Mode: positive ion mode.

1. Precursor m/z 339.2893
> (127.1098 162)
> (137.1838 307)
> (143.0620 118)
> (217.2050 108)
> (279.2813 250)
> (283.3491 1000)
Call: The ion is C21H39O3+. A better scan would help confirm this. Some main peaks are unassigned, so the spectrum may be mixed. Eluted at 1614 s.

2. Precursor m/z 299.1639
> (102.0914 41)
> (121.0284 152) <C7H5O2+>
> (149.0597 1000) <C9H9O2+>
> (240.2319 47)
> (241.2355 25)
Call: Likely formula C19H22O3 ([M+H]+, ion C19H23O3+). Eluted at 1615 s.

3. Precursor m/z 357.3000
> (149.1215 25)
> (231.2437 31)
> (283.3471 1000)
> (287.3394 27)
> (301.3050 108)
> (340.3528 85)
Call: The ion is C21H41O4+. A better scan would help confirm this. Some main peaks are unassigned, so the spectrum may be mixed. Eluted at 1617 s.

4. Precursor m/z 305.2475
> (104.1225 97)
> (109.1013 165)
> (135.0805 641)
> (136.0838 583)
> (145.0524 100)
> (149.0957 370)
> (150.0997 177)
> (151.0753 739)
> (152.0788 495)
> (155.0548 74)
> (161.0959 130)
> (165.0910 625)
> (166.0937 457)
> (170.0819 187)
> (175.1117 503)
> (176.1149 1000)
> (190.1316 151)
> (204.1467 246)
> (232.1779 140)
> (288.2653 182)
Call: The ion is C20H33O2+. Eluted at 1617 s.

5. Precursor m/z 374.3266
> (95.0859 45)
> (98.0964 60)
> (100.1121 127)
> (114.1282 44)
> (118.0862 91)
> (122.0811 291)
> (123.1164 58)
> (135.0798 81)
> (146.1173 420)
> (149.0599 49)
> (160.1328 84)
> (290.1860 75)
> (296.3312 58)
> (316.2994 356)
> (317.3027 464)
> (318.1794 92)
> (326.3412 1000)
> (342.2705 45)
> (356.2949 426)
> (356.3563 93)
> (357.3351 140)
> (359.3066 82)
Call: Best ion formula, uncertain: C21H44NO4+. Eluted at 1622 s.

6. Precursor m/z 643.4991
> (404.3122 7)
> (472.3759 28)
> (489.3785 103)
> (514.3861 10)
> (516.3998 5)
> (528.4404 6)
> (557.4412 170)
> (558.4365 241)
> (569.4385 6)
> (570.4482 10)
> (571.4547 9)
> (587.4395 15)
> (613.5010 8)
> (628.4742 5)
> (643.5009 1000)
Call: Reads as inorganic or metal-containing ion. A better scan would help confirm this. Eluted at 1623 s.

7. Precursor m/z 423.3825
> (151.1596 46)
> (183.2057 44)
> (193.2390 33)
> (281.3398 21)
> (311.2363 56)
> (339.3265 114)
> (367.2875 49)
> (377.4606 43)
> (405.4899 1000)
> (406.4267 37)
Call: The ion is C27H51O3+. A better scan would help confirm this. Some main peaks are unassigned, so the spectrum may be mixed. Eluted at 1627 s.

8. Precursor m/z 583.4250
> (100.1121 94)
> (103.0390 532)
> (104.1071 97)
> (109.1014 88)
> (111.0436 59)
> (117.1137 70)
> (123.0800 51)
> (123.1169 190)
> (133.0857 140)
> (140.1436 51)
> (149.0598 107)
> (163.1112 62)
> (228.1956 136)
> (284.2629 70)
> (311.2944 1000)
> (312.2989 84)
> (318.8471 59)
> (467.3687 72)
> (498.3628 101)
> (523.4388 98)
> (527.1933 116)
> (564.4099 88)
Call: Low-mass fragments fit 140.1436 C9H18N+, 123.1169 C9H15+, 117.1137 C4H13N4+, 109.1014 C8H13+, 104.1071 C5H14NO+, 103.0390 C4H7O3+, 100.1121 C6H14N+. Eluted at 1627 s.

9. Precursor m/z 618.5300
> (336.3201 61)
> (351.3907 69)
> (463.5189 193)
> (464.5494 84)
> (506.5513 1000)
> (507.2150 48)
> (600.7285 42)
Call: Reads as inorganic or metal-containing ion. A better scan would help confirm this. Eluted at 1631 s.

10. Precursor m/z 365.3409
> (95.0857 363) <C7H11+>
> (97.1014 137) <C7H13+>
> (99.0805 85) <C6H11O+>
> (109.1013 613) <C8H13+>
> (111.1170 164) <C8H15+>
> (121.1013 141) <C9H13+>
> (123.1169 1000) <C9H15+>
> (125.1327 65) <C9H17+>
> (127.1117 64) <C8H15O+>
> (135.1168 112) <C10H15+>
> (137.1325 271) <C10H17+>
> (149.1324 115) <C11H17+>
> (151.1482 232) <C11H19+>
> (163.1482 101) <C12H19+>
> (165.1638 165) <C12H21+>
> (177.1637 69) <C13H21+>
> (191.1792 126) <C14H23+>
> (205.1953 62) <C15H25+>
> (307.2996 166) <C21H39O+ loss of C3H6O>
> (323.2429 81)
> (323.3305 149) <C22H43O+ loss of C2H2O>
> (347.3429 555)
Call: Likely formula C24H44O2 ([M+H]+, ion C24H45O2+). Eluted at 1636 s.

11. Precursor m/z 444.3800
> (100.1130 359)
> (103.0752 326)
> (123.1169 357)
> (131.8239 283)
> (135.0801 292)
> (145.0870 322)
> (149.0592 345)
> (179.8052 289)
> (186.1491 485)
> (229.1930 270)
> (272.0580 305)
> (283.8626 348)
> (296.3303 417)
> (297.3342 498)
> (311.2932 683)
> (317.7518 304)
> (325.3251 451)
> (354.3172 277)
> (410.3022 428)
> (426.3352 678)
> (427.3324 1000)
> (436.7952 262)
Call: Low-mass fragments fit 123.1169 C9H15+, 100.1130 C6H14N+. Eluted at 1637 s.

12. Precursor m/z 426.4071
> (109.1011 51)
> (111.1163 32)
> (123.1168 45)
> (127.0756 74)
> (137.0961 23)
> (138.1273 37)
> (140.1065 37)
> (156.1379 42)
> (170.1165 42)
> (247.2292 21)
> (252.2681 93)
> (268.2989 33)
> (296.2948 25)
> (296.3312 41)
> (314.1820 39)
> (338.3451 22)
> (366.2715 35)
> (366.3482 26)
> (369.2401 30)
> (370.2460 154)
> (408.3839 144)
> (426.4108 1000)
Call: Low-mass fragments fit 138.1273 C9H16N+, 123.1168 C9H15+, 111.1163 C8H15+, 109.1011 C8H13+. Eluted at 1640 s.

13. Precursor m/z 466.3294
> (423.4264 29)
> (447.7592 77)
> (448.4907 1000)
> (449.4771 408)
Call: The ion is C23H49NO6P+. A better scan would help confirm this. Some main peaks are unassigned, so the spectrum may be mixed. Eluted at 1642 s.

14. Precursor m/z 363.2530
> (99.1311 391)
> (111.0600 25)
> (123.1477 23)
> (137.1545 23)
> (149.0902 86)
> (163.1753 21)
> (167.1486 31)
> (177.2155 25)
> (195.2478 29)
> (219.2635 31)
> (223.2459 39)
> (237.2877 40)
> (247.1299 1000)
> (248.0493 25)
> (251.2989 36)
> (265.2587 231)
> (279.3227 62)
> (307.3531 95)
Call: Best ion formula, uncertain: C22H35O4+. Some main peaks are unassigned, so the spectrum may be mixed. Eluted at 1645 s.

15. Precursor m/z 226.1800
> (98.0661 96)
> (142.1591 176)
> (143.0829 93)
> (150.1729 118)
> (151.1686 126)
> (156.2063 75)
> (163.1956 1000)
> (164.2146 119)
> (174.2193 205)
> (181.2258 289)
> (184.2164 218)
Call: The ion is C13H24NO2+. A better scan would help confirm this. Some main peaks are unassigned, so the spectrum may be mixed. Eluted at 1649 s.

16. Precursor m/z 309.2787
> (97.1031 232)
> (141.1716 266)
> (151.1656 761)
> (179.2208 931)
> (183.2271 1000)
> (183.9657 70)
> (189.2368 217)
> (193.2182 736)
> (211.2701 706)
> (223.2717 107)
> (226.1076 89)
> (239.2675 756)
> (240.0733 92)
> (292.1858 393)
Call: Best ion formula, uncertain: C20H37O2+. Some main peaks are unassigned, so the spectrum may be mixed. Eluted at 1655 s.

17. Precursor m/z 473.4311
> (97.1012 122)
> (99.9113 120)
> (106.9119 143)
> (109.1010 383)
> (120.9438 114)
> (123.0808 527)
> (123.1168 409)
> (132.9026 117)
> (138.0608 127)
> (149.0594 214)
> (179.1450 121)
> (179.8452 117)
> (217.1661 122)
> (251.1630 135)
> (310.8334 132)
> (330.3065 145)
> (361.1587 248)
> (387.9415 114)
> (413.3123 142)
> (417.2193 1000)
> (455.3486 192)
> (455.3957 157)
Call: Low-mass fragments fit 123.1168 C9H15+, 109.1010 C8H13+, 97.1012 C7H13+. Eluted at 1656 s.

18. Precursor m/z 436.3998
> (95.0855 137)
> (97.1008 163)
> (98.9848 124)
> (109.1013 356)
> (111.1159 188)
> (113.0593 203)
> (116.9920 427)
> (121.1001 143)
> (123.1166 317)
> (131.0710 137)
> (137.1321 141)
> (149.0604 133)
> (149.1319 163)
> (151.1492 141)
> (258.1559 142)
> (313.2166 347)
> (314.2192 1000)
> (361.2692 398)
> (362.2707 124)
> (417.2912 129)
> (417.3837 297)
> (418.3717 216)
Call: Low-mass fragments fit 151.1492 C11H19+, 137.1321 C10H17+, 131.0710 C6H11O3+, 123.1166 C9H15+, 111.1159 C8H15+, 109.1013 C8H13+, 97.1008 C7H13+, 95.0855 C7H11+. Eluted at 1666 s.

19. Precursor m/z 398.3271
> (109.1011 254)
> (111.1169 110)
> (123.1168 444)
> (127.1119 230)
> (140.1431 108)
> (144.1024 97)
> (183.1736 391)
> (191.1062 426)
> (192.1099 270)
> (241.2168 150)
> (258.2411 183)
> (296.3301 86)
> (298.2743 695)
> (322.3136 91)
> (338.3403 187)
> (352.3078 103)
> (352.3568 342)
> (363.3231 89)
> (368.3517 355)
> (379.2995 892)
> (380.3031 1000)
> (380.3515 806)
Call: Low-mass fragments fit 140.1431 C9H18N+, 123.1168 C9H15+, 111.1169 C8H15+, 109.1011 C8H13+. Eluted at 1669 s.

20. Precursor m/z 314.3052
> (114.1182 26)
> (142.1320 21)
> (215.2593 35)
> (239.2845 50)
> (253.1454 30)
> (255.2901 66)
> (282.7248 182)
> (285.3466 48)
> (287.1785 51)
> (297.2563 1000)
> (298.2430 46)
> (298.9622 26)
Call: Best ion formula, uncertain: C19H40NO2+. Some main peaks are unassigned, so the spectrum may be mixed. Eluted at 1675 s.

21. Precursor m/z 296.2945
> (95.0856 150) <C7H11+>
> (97.0648 51) <C6H9O+>
> (97.1013 212) <C7H13+>
> (98.1046 44)
> (107.0856 54) <C8H11+>
> (109.1012 126) <C8H13+>
> (111.0803 50) <C7H11O+>
> (111.1169 155) <C8H15+>
> (121.1012 91) <C9H13+>
> (123.1170 77) <C9H15+>
> (135.1168 129) <C10H15+>
> (137.1325 53) <C10H17+>
> (139.1115 64) <C9H15O+>
> (149.1326 100) <C11H17+>
> (163.1478 82)
> (177.1640 63)
> (191.1792 46)
> (247.2417 208) <C18H31+ loss of CH7NO>
> (261.2582 60) <C19H33+ loss of H2O + NH3>
> (265.2525 121) <C18H33O+ loss of CH5N>
> (279.2680 291) <C19H35O+ loss of NH3>
> (296.2948 1000) <precursor>
Call: Tentatively the lipid FA 19:1 amide (C19H37NO, [M+H]+). Eluted at 1675 s.

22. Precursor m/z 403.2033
> (291.0781 235) <C15H16O4P+>
> (296.3317 20)
> (300.3262 41)
> (347.1409 741) <C19H24O4P+ loss of C4H8>
> (403.2036 1000) <precursor>
Call: Best ion formula, uncertain: C23H32O4P+. Eluted at 1677 s.
Candidates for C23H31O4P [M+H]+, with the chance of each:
- Cc1cc2c(c(C(C)(C)C)c1)OP(=O)(O)Oc1c(cc(C)cc1C(C)(C)C)C2: 0.20
- other: 0.80

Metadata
Organism: Homo sapiens
Mass spectrometer: LTQ Orbitrap Velos
Study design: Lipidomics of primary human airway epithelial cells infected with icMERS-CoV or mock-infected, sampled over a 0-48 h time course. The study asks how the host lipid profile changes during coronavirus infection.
Sample metadata: time: 48 h; method: lipidomics LC-MS/MS positive mode, HSS T3 column, LTQ Orbitrap Velos; treatment: icMERS-CoV infection; material: primary human airway epithelial cells
Study: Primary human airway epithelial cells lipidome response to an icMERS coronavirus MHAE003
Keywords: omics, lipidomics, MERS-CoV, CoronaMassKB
